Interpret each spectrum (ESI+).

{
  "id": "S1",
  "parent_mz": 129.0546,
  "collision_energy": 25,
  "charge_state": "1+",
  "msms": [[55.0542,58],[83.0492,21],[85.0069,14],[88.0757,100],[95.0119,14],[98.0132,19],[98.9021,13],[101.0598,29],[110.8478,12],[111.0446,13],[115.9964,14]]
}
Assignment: The ion is C6H9O3+. Retention 1484 s.

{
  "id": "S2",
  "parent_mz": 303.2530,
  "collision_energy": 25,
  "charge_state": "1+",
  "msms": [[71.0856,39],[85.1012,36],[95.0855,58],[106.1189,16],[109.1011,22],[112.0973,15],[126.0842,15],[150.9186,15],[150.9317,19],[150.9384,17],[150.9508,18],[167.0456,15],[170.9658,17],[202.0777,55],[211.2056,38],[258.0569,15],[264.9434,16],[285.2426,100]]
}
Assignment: Probably MG 14:0, C17H34O4, as [M+H]+. Retention 1490 s.
Assigned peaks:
- m/z 71.0856 C5H11+
- m/z 85.1012 C6H13+
- m/z 95.0855 C7H11+
- m/z 109.1011 C8H13+
- m/z 211.2056 C14H27O+ (loss of C3H8O3)
- m/z 285.2426 C17H33O3+ (loss of H2O)

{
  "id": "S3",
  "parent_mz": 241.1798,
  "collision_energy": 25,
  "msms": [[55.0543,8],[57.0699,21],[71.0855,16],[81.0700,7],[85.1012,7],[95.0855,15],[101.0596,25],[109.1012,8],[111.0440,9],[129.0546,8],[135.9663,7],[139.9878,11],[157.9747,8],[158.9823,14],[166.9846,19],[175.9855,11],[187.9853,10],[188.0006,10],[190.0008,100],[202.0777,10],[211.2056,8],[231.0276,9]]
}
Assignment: The ion is C14H25O3+. This ion alone may not settle the call. Some main peaks are unassigned, so the spectrum may be mixed. Retention 1491 s.

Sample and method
Organism: Homo sapiens
Instrument: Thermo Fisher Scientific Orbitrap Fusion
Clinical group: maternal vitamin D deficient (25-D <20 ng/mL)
Extract: methanol
Material: breast milk
Run details: chromatography: Reversed phase; Phenomenex Luna C18 (100 mm x 1 mm, 3-micron, 100 angstrom Pore); sample source: Maternal Breast Milk MS Ionization; vitamin d status: Low
Dataset: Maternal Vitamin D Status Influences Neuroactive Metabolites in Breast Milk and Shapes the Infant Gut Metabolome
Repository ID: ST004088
